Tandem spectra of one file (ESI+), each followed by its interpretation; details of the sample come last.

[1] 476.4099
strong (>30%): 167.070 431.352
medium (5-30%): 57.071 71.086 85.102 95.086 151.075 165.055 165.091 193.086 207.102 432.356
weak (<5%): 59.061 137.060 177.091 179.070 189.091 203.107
Ion formula probably C30H54NO3+. The call may need more than this one scan. (p = 0.57). Eluted at 326 s.
Annotated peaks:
  57.071 C4H9+
  71.086 C5H11+
  85.102 C6H13+
  95.086 C7H11+
  137.060 C8H9O2+
  151.075 C9H11O2+
  165.055 C9H9O3+
  165.091 C10H13O2+
  167.070 C9H11O3+
  177.091 C11H13O2+
  179.070 C10H11O3+
  189.091 C12H13O2+
  193.086 C11H13O3+
  203.107 C13H15O2+
  207.102 C12H15O3+
  431.352 C28H47O3+ (loss of C2H7N)

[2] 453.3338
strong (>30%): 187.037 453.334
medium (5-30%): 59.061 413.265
Likely formula C28H46O3 ([M+Na]+, ion C28H46NaO3+). Another ion of the same compound would help confirm this. (p = 0.71). Eluted at 326 s.
Annotated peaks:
  187.037 C9H8NaO3+
  453.334 C28H46NaO3+ (precursor)

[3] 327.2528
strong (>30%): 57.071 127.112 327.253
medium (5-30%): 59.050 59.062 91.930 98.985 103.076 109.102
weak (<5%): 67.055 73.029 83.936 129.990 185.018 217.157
Ion formula probably C19H35O4+. Eluted at 326 s.
Annotated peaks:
  57.071 C4H9+
  59.050 C3H7O+
  67.055 C5H7+
  73.029 C3H5O2+
  103.076 C5H11O2+
  109.102 C8H13+
  127.112 C8H15O+
  327.253 C19H35O4+ (precursor)

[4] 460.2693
strong (>30%): 59.061 119.086
medium (5-30%): 71.086 85.102 107.086 129.055 135.080 149.023 415.210
weak (<5%): 57.071 74.097 120.089 281.140
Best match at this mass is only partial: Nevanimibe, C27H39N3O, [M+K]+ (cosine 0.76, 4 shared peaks). No formula scored well. By mass alone: 119.086 C9H11+, 107.086 C8H11+, 85.102 C6H13+, 71.086 C5H11+, 59.061 C2H7N2+. Eluted at 326 s.

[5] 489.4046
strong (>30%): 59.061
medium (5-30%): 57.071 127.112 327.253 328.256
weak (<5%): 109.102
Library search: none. Formula candidates: C30H53N2O3+ 0.70. Top candidate: [M+H]+ of C30H52N2O3. Under C30H53N2O3+: fragments: 127.112 C8H15O+, 59.061 C2H7N2+, 57.071 C4H9+. Eluted at 329 s.

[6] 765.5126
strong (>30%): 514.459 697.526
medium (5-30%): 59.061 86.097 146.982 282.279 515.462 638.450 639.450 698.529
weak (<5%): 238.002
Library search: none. No formula scored well. By mass alone: 86.097 C5H12N+, 59.061 C2H7N2+. Commonly read as 86.097 (leucine or isoleucine immonium), though other structures fit. Eluted at 330 s.

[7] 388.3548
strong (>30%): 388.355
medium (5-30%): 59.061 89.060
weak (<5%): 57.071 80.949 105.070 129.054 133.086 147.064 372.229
Ion formula C24H47NNaO+; adduct and structure open. Another ion of the same compound would help confirm this. Eluted at 332 s.

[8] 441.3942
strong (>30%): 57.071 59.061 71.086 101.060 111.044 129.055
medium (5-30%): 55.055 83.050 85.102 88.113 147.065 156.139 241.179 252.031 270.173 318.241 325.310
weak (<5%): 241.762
Likely formula C27H52O4 ([M+H]+, ion C27H53O4+). Likely class: Fatty Acyls. (p = 0.89). Eluted at 335 s.
Structure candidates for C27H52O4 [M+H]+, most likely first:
  CCCCCCCCCCCCCOC(=O)CCCCC(=O)OCCCCCCCC (in silico) 0.14
  other 0.86
Annotated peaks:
  55.055 C4H7+
  57.071 C4H9+
  71.086 C5H11+
  83.050 C5H7O+
  85.102 C6H13+
  101.060 C5H9O2+
  111.044 C6H7O2+
  129.055 C6H9O3+
  147.065 C6H11O4+
  325.310 C21H41O2+ (loss of C6H12O2)

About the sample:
Organism: Homo sapiens
Preparation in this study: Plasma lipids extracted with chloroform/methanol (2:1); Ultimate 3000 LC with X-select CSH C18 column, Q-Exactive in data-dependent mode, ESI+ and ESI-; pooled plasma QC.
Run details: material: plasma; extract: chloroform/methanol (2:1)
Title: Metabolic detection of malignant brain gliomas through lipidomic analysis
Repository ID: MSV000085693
